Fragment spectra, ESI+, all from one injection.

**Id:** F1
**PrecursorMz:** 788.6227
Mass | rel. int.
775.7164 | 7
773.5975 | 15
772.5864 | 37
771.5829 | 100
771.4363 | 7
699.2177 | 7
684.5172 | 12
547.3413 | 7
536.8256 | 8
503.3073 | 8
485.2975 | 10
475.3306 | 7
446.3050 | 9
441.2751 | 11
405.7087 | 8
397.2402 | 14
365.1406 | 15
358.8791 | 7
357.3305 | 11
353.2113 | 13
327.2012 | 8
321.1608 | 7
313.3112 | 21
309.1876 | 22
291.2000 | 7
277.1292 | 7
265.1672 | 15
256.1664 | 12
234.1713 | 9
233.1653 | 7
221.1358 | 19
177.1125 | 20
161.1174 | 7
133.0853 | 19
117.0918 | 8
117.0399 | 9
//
A weak lead: PC 36:1, C44H86NO8P, [M+H]+. A better scan would help confirm this. Confidence 0.63. Elutes at 7.9 min.
Fragment ions: 771.5829: C44H84O8P+; 547.3413: C28H52O8P+; 503.3073: C26H48O7P+; 357.3305: C22H45O3+; 313.3112: C20H41O2+; 234.1713: C11H24NO4+; 161.1174: C8H17O3+; 117.0918: C6H13O2+

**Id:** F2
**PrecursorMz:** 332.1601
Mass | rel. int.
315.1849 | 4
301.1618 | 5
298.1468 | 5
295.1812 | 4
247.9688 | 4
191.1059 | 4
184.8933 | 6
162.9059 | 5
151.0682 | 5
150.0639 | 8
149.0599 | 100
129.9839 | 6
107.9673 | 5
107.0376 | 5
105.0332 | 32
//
C16H27ClNO4+; most likely C16H23ClO4 as [M+NH4]+. No structure assigned. A better scan would help confirm this. Confidence 0.76. Elutes at 9.2 min.
Candidates for C16H23ClO4 [M+NH4]+, with the chance of each: O=C(OCCOCCOCCCCCCl)c1ccccc1 (in silico), p=0.15; not listed, p=0.85
Fragment ions: 149.0599: C9H9O2+; 105.0332: C7H5O+

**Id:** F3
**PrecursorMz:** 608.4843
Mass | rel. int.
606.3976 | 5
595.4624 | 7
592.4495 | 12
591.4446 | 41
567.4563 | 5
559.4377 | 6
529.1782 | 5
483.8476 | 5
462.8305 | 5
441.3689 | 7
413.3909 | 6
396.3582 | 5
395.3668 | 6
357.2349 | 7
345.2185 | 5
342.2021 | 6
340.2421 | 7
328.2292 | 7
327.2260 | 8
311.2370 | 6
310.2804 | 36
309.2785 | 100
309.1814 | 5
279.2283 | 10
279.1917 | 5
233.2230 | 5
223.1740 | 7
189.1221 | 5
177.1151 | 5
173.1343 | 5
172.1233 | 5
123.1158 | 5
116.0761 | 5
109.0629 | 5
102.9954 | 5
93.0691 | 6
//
Ion formula probably C34H67NNaO6+. Another ion of the same compound would help confirm this. Confidence 0.55. Elutes at 7.7 min.
Fragment ions: 340.2421: C17H35NNaO4+; 311.2370: C22H31O+; 309.2785: C20H37O2+; 189.1221: C11H18NaO+; 123.1158: C9H15+; 93.0691: C7H9+

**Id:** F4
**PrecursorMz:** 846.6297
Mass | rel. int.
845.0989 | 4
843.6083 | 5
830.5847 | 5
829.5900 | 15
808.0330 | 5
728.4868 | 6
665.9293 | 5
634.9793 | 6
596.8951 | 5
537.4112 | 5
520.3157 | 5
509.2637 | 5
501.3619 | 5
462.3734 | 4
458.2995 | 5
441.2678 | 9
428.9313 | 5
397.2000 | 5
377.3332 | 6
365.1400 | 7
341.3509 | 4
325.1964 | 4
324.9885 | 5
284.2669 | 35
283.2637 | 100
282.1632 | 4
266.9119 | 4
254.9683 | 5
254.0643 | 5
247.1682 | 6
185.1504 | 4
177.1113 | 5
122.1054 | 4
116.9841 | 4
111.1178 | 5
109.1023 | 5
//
Ion formula probably C46H89NO10P+. A better scan would help confirm this. Confidence 0.72. Elutes at 7.5 min.
Fragment ions: 830.5847: C45H85NO10P+; 829.5900: C46H86O10P+; 537.4112: C32H57O6+; 520.3157: C22H51NO10P+; 283.2637: C18H35O2+; 254.0643: C11H12NO6+; 247.1682: C16H23O2+; 185.1504: C11H21O2+; 111.1178: C8H15+; 109.1023: C8H13+

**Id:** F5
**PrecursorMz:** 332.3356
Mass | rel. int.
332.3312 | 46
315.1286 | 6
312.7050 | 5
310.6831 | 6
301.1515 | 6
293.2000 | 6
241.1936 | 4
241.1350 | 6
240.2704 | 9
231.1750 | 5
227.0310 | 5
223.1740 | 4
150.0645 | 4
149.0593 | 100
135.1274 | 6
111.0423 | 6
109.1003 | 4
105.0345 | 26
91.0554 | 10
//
Ion formula probably C23H42N+. Much of the strong signal is not assigned to this ion. Elutes at 6.2 min.

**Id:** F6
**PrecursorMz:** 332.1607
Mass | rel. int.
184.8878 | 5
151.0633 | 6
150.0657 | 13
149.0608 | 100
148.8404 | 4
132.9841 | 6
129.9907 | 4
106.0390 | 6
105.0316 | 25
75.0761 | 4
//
C16H27ClNO4+; most likely C16H23ClO4 as [M+NH4]+. No structure assigned. A better scan would help confirm this. Confidence 0.76. Elutes at 9.6 min.
Candidates for C16H23ClO4 [M+NH4]+, with the chance of each: O=C(OCCOCCOCCCCCCl)c1ccccc1 (in silico), p=0.15; not listed, p=0.85
Fragment ions: 149.0608: C9H9O2+; 105.0316: C7H5O+

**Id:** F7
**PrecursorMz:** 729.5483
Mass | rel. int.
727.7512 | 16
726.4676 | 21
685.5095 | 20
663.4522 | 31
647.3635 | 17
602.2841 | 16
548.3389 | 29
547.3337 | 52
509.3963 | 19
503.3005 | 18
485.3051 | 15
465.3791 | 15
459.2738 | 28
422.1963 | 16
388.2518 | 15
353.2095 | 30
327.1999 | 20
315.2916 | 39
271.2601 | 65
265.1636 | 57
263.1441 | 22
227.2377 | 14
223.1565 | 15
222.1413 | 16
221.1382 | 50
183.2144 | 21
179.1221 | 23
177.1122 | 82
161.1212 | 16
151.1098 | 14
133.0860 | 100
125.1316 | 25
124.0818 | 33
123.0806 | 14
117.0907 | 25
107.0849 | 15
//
Ion formula probably C36H77N2O12+. Another ion of the same compound would help confirm this. Confidence 0.63. Elutes at 6.7 min.
Fragment ions: 509.3963: C27H57O8+; 503.3005: C22H47O12+; 485.3051: C21H45N2O10+; 465.3791: C25H53O7+; 459.2738: C20H43O11+; 353.2095: C23H29O3+; 327.1999: C14H31O8+; 271.2601: C17H35O2+; 265.1636: C12H25O6+; 263.1441: C19H19O+; 227.2377: C15H31O+; 221.1382: C10H21O5+; 177.1122: C8H17O4+; 151.1098: C10H15O+; 133.0860: C6H13O3+; 125.1316: C9H17+; 123.0806: C8H11O+; 117.0907: C6H13O2+; 107.0849: C8H11+

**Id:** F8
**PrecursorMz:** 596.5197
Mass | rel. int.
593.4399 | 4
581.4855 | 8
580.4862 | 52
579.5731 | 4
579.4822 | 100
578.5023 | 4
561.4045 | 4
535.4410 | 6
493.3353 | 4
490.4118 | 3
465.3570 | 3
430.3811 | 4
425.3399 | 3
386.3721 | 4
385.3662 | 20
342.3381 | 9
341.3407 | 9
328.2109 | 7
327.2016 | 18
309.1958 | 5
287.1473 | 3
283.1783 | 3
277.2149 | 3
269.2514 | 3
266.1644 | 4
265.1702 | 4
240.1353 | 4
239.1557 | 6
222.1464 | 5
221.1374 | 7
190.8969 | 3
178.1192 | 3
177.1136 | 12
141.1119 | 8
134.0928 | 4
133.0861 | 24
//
Ion formula probably C36H70NO5+. Elutes at 8.6 min.

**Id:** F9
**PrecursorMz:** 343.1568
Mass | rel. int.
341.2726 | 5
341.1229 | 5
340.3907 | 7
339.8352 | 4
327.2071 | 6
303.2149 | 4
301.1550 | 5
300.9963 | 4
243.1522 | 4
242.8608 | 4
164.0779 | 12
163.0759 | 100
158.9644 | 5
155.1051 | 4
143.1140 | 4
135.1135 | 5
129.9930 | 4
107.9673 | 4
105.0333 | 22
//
Tentatively Di(propylene glycol) dibenzoate, CC(COCC(C)OC(=O)c1ccccc1)OC(=O)c1ccccc1 or a related isomer (C20H22O5, [M+H]+). A better scan would help confirm this. Confidence 0.65. Elutes at 9.6 min.
Candidates for C20H22O5 [M+H]+, with the chance of each: Di(propylene glycol) dibenzoate, CC(COCC(C)OC(=O)c1ccccc1)OC(=O)c1ccccc1, p=0.42; 2-(2-benzoyloxypropoxy)propyl benzoate, CC(COC(=O)c1ccccc1)OCC(C)OC(=O)c1ccccc1, p=0.10; 3-(3-benzoyloxypropoxy)propyl benzoate, O=C(OCCCOCCCOC(=O)c1ccccc1)c1ccccc1, p=0.09; not listed, p=0.39
Fragment ions: 163.0759: C10H11O2+; 105.0333: C7H5O+

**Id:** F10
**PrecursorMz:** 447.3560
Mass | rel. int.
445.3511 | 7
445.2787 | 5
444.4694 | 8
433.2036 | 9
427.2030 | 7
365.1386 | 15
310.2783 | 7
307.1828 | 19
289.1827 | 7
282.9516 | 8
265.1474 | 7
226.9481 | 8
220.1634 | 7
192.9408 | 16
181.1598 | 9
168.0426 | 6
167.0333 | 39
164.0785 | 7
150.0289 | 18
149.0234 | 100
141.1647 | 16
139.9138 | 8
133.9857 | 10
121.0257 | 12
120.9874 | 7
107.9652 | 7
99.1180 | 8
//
Ion formula probably C27H47N2O3+. Much of the strong signal is not assigned to this ion. Elutes at 9.3 min.

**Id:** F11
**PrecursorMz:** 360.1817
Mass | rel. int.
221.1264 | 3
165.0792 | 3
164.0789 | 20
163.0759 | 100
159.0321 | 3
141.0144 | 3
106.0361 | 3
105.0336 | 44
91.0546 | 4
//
[M+NH4]+ of C20H22O5; probably Di(propylene glycol) dibenzoate, CC(COCC(C)OC(=O)c1ccccc1)OC(=O)c1ccccc1 or a near isomer. Likely class: Benzene and substituted derivatives. Confidence 0.82. Elutes at 9.2 min.
Candidates for C20H22O5 [M+NH4]+, with the chance of each: Di(propylene glycol) dibenzoate, CC(COCC(C)OC(=O)c1ccccc1)OC(=O)c1ccccc1, p=0.34; 2-(2-benzoyloxypropoxy)propyl benzoate, CC(COC(=O)c1ccccc1)OCC(C)OC(=O)c1ccccc1, p=0.14; 2-(1-benzoyloxypropan-2-yloxy)propyl benzoate, CC(COC(=O)c1ccccc1)OC(C)COC(=O)c1ccccc1, p=0.06; 3-(3-benzoyloxypropoxy)propyl benzoate, O=C(OCCCOCCCOC(=O)c1ccccc1)c1ccccc1, p=0.04; not listed, p=0.42
Fragment ions: 163.0759: C10H11O2+; 105.0336: C7H5O+

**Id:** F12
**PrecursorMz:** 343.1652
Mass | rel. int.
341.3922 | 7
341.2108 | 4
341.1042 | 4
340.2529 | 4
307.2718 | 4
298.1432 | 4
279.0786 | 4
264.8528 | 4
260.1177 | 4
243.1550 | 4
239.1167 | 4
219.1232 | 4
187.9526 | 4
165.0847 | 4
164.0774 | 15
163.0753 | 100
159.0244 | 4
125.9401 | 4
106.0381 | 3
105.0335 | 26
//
Ion formula probably C19H23N2O4+. A better scan would help confirm this. Confidence 0.54. Elutes at 9.6 min.
Fragment ions: 298.1432: C18H20NO3+; 239.1167: C15H15N2O+; 163.0753: C10H11O2+; 105.0335: C7H5O+

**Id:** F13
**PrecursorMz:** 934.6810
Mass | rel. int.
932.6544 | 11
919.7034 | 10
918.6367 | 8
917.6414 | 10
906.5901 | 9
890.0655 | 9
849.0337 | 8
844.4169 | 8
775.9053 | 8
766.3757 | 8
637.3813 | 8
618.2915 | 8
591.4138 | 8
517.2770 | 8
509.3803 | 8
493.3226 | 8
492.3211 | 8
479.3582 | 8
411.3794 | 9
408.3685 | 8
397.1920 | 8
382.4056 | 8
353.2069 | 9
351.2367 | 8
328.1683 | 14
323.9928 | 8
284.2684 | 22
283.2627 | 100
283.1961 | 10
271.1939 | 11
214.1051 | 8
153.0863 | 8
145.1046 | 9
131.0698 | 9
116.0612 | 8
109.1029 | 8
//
Ion formula probably C50H97NO12P+. A better scan would help confirm this. Confidence 0.71. Elutes at 7.5 min.
Candidates for C50H93O12P [M+NH4]+, with the chance of each: CCCCCCCC=CCCCCCCCCCCC=CCCCCC(=O)OC(COC(=O)CCCCC=CCCCCCCCCC)COP(=O)(O)OC(CO)C(O)C(O)CO, p=0.09; CCCCCCCC=CCCCCCCCCCCC=CCCCCC(=O)OCC(COP(=O)(O)OC(CO)C(O)C(O)CO)OC(=O)CCCCC=CCCCCCCCCC, p=0.04; not listed, p=0.87
Fragment ions: 918.6367: C49H93NO12P+; 917.6414: C50H94O12P+; 517.2770: C22H46O11P+; 411.3794: C26H51O3+; 382.4056: C25H52NO+; 351.2367: C17H35O7+; 283.2627: C18H35O2+; 214.1051: C10H16NO4+; 131.0698: C6H11O3+

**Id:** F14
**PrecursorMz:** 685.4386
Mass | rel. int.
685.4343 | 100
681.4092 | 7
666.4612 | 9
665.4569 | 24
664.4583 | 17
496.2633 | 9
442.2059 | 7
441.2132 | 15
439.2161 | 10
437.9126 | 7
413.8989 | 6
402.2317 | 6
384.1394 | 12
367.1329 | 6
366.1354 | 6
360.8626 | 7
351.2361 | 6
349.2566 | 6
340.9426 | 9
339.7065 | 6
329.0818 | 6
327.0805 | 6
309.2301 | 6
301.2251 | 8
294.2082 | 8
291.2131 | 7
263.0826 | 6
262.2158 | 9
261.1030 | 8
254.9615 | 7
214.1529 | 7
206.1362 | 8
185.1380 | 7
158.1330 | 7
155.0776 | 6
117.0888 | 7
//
Ion formula probably C42H63NaO4P+. Another ion of the same compound would help confirm this. Elutes at 9.0 min.

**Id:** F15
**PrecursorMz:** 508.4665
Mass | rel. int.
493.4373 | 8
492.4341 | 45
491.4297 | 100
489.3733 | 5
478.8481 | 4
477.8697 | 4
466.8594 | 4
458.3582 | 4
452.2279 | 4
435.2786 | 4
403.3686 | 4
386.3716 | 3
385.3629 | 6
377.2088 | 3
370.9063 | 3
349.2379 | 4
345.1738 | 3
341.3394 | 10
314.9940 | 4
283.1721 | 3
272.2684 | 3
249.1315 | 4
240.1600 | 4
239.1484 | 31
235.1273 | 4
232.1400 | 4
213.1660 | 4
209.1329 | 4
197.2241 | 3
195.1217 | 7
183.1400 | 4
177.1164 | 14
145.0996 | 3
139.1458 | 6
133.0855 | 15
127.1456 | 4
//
Ion formula probably C32H62NO3+. A better scan would help confirm this. Elutes at 8.6 min.

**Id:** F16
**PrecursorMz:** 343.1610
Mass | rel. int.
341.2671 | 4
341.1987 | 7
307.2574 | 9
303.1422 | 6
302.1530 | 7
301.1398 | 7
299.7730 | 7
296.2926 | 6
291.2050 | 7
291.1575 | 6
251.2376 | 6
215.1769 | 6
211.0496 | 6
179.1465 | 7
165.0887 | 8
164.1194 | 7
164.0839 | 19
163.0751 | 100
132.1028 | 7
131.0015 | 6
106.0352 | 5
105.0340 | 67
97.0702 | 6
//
Ion formula probably C19H23N2O4+. A better scan would help confirm this. Confidence 0.69. Elutes at 7.0 min.
Fragment ions: 301.1398: C18H21O4+; 215.1769: C16H23+; 211.0496: C12H7N2O2+; 163.0751: C10H11O2+; 132.1028: C6H14NO2+; 105.0340: C7H5O+

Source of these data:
Organism: Homo sapiens
Instrument: maXis
Material: skin swab
Dataset: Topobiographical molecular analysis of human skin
